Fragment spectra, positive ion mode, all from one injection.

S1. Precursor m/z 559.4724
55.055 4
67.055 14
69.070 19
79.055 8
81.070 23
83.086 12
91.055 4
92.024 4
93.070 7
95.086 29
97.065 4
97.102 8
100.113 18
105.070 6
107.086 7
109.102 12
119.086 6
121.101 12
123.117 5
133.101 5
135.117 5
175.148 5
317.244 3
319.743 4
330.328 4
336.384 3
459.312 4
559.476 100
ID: Tentative composition C36H63O4+. A better scan would help confirm this. tR 7.7 min.
Fragment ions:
  55.055 C4H7+
  67.055 C5H7+
  69.070 C5H9+
  79.055 C6H7+
  81.070 C6H9+
  83.086 C6H11+
  91.055 C7H7+
  93.070 C7H9+
  95.086 C7H11+
  97.065 C6H9O+
  97.102 C7H13+
  105.070 C8H9+
  107.086 C8H11+
  109.102 C8H13+
  119.086 C9H11+
  121.101 C9H13+
  123.117 C9H15+
  133.101 C10H13+
  135.117 C10H15+
  175.148 C13H19+
  330.328 C24H42+•
  559.476 precursor

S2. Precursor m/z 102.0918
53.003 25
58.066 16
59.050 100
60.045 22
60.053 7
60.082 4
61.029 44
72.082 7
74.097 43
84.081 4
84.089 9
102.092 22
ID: Tentative composition C5H12NO+. tR 7.7 min.
Fragment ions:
  58.066 C3H8N+
  59.050 C3H7O+
  60.045 C2H6NO+
  60.082 C3H10N+
  72.082 C4H10N+
  74.097 C4H12N+
  84.081 C5H10N+
  102.092 precursor

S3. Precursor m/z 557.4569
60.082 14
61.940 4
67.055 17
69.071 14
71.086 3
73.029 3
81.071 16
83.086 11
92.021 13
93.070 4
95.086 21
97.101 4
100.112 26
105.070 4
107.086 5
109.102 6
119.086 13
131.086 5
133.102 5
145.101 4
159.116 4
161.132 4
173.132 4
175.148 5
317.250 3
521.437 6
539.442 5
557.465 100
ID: Precursor loses 2 H2O to 521.437. Fragments with one fitting formula: 133.102 C10H13+, 131.086 C10H11+, 119.086 C9H11+, 109.102 C8H13+, 107.086 C8H11+, 105.070 C8H9+, 100.112 C6H14N+, 97.101 C7H13+, 95.086 C7H11+, 93.070 C7H9+, 83.086 C6H11+, 81.071 C6H9+, 73.029 C3H5O2+, 71.086 C5H11+, 69.071 C5H9+, 67.055 C5H7+. tR 7.7 min.

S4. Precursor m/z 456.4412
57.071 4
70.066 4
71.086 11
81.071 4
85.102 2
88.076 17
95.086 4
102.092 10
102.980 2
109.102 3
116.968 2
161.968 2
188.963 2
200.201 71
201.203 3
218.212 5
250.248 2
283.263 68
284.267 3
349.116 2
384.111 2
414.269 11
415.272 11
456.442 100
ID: Tentative composition C28H58NO3+. tR 7.7 min.
Fragment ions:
  57.071 C4H9+
  71.086 C5H11+
  81.071 C6H9+
  95.086 C7H11+
  109.102 C8H13+
  200.201 C12H26NO+
  218.212 C12H28NO2+
  456.442 precursor

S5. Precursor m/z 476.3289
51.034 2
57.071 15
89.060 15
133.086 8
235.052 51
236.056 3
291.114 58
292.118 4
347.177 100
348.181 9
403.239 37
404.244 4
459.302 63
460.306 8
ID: Tentative composition C28H47NO3P+. tR 7.7 min.

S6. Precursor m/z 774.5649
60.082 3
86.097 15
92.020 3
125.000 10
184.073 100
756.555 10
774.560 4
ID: Likely formula C42H80NO9P ([M+H]+, ion C42H81NO9P+). Class: Glycerophospholipids. tR 7.7 min.
Fragment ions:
  86.097 C5H12N+
  125.000 C2H6O4P+
  184.073 C5H15NO4P+
  756.555 C42H79NO8P+
  774.560 precursor

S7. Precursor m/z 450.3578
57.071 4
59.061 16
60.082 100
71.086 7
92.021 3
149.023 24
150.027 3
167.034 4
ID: Tentative composition C27H48NO4+. This ion alone may not settle the call. tR 7.7 min.
Fragment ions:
  71.086 C5H11+
  149.023 C8H5O3+

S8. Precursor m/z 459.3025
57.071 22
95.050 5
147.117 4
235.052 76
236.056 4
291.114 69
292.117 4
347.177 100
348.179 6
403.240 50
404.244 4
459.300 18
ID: Likely formula C28H43O3P ([M+H]+, ion C28H44O3P+). tR 7.7 min.

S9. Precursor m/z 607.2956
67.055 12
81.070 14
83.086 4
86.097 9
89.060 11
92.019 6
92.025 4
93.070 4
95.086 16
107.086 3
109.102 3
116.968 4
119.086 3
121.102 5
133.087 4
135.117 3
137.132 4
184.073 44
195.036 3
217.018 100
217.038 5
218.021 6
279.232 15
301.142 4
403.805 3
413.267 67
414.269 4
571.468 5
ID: Fragments with one fitting formula: 95.086 C7H11+, 89.060 C4H9O2+, 86.097 C5H12N+, 81.070 C6H9+, 67.055 C5H7+. tR 7.8 min.

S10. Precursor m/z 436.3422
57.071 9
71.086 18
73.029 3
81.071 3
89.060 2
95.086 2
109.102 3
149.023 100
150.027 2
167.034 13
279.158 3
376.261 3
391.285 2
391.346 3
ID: Likely formula C26H42O4 ([M+NH4]+, ion C26H46NO4+). Class: Benzene and substituted derivatives. tR 7.8 min.
Fragment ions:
  57.071 C4H9+
  71.086 C5H11+
  149.023 C8H5O3+
  167.034 C8H7O4+
Possible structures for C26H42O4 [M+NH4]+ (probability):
  Dinonyl phthalate, CCCCCCCCCOC(=O)c1ccccc1C(=O)OCCCCCCCCC: 0.11
  Octyl decyl phthalate, CCCCCCCCCCOC(=O)c1ccccc1C(=O)OCCCCCCCC: 0.05
  1-O-heptyl 2-O-undecyl benzene-1,2-dicarboxylate, CCCCCCCCCCCOC(=O)c1ccccc1C(=O)OCCCCCCC: 0.04
  bis(2-ethylheptyl) benzene-1,2-dicarboxylate, CCCCCC(CC)COC(=O)c1ccccc1C(=O)OCC(CC)CCCCC: 0.03
  other: 0.77

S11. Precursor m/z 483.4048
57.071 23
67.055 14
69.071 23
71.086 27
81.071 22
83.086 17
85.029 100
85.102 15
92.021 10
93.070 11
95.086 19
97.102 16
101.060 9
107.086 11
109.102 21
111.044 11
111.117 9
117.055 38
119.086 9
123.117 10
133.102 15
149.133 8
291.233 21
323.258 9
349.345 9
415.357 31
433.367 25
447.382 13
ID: Fragments with one fitting formula: 149.133 C11H17+, 133.102 C10H13+, 123.117 C9H15+, 119.086 C9H11+, 117.055 C5H9O3+, 111.117 C8H15+, 111.044 C6H7O2+, 109.102 C8H13+, 107.086 C8H11+, 101.060 C5H9O2+, 97.102 C7H13+, 95.086 C7H11+, 93.070 C7H9+, 85.102 C6H13+, 85.029 C4H5O2+, 83.086 C6H11+, 81.071 C6H9+, 71.086 C5H11+, 69.071 C5H9+, 67.055 C5H7+. tR 7.8 min.

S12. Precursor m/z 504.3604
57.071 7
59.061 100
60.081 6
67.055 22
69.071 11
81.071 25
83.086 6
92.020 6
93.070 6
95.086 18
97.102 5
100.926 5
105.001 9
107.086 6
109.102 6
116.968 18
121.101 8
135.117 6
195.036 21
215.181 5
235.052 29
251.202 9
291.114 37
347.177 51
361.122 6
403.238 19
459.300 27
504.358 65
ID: Fragments with one fitting formula: 135.117 C10H15+, 121.101 C9H13+, 109.102 C8H13+, 107.086 C8H11+, 97.102 C7H13+, 95.086 C7H11+, 93.070 C7H9+, 83.086 C6H11+, 81.071 C6H9+, 69.071 C5H9+, 67.055 C5H7+, 60.081 C3H10N+. tR 7.8 min.

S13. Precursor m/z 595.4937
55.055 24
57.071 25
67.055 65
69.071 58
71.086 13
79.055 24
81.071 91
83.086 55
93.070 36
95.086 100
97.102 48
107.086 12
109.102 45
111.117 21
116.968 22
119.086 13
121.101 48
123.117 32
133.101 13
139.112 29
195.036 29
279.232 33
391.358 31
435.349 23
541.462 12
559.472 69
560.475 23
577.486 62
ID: Tentative composition C36H67O6+. tR 7.8 min.
Fragment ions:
  55.055 C4H7+
  57.071 C4H9+
  67.055 C5H7+
  69.071 C5H9+
  71.086 C5H11+
  79.055 C6H7+
  81.071 C6H9+
  83.086 C6H11+
  93.070 C7H9+
  95.086 C7H11+
  97.102 C7H13+
  107.086 C8H11+
  109.102 C8H13+
  111.117 C8H15+
  119.086 C9H11+
  121.101 C9H13+
  123.117 C9H15+
  133.101 C10H13+
  139.112 C9H15O+
  279.232 C18H31O2+
  391.358 C26H47O2+
  435.349 C27H47O4+
  541.462 C36H61O3+
  559.472 C36H63O4+
  577.486 C36H65O5+

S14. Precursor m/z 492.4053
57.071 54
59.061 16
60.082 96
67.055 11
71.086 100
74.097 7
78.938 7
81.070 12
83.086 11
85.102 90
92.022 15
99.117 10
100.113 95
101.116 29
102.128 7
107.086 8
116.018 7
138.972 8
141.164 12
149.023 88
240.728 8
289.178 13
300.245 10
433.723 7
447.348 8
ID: Tentative composition C30H54NO4+. Class: Benzene and substituted derivatives. A better scan would help confirm this. tR 7.8 min.
Fragment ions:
  57.071 C4H9+
  67.055 C5H7+
  71.086 C5H11+
  81.070 C6H9+
  83.086 C6H11+
  85.102 C6H13+
  99.117 C7H15+
  107.086 C8H11+
  141.164 C10H21+
  149.023 C8H5O3+
  447.348 C28H47O4+

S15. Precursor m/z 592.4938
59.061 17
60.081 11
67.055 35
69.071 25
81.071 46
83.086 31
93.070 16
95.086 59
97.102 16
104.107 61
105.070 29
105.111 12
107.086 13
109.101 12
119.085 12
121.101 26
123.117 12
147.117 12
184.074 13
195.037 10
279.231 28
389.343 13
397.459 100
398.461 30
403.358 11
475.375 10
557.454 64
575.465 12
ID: Ion formula C36H66NO5+; adduct and structure open. A better scan would help confirm this. tR 7.8 min.
Fragment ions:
  67.055 C5H7+
  69.071 C5H9+
  81.071 C6H9+
  83.086 C6H11+
  93.070 C7H9+
  95.086 C7H11+
  97.102 C7H13+
  105.070 C8H9+
  107.086 C8H11+
  109.101 C8H13+
  119.085 C9H11+
  121.101 C9H13+
  123.117 C9H15+
  147.117 C11H15+
  184.074 C9H12O4+•
  389.343 C26H45O2+
  403.358 C27H47O2+

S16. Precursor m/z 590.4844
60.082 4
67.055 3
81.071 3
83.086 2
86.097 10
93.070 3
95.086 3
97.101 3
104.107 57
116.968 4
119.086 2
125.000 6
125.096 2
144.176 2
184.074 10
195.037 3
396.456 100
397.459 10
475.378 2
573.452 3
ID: Fragments with one fitting formula: 104.107 C5H14NO+, 86.097 C5H12N+. Possible markers: 104.107 (choline). tR 7.8 min.

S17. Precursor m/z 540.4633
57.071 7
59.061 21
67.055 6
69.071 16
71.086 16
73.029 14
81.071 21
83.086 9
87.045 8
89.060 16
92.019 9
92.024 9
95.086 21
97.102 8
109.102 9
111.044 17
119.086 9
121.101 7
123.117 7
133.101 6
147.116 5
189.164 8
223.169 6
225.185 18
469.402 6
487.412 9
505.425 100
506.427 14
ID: Tentative composition C32H62NO5+. tR 7.9 min.
Fragment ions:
  57.071 C4H9+
  67.055 C5H7+
  69.071 C5H9+
  71.086 C5H11+
  73.029 C3H5O2+
  81.071 C6H9+
  83.086 C6H11+
  87.045 C4H7O2+
  95.086 C7H11+
  97.102 C7H13+
  109.102 C8H13+
  111.044 C6H7O2+
  119.086 C9H11+
  121.101 C9H13+
  123.117 C9H15+
  133.101 C10H13+
  147.116 C11H15+
  189.164 C14H21+
  223.169 C14H23O2+
  225.185 C14H25O2+

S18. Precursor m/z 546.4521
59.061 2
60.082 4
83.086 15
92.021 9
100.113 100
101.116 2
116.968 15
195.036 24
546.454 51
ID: Tentative formulas, best first: C34H60NO4+, score 0.80. If C34H60NO4+: fragment formulas: 100.113 C6H14N+, 83.086 C6H11+. tR 7.9 min.

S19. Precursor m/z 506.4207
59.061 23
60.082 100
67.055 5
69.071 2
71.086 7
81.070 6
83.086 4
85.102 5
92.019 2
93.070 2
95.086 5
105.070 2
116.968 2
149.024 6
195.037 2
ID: Tentative composition C31H56NO4+. This spectrum alone may not be enough to confirm it. tR 7.9 min.
Fragment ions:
  67.055 C5H7+
  71.086 C5H11+
  81.070 C6H9+
  85.102 C6H13+
  95.086 C7H11+
  149.024 C8H5O3+

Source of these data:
Organism or sample type: Homo sapiens
MS platform: Q-Exactive MS
Study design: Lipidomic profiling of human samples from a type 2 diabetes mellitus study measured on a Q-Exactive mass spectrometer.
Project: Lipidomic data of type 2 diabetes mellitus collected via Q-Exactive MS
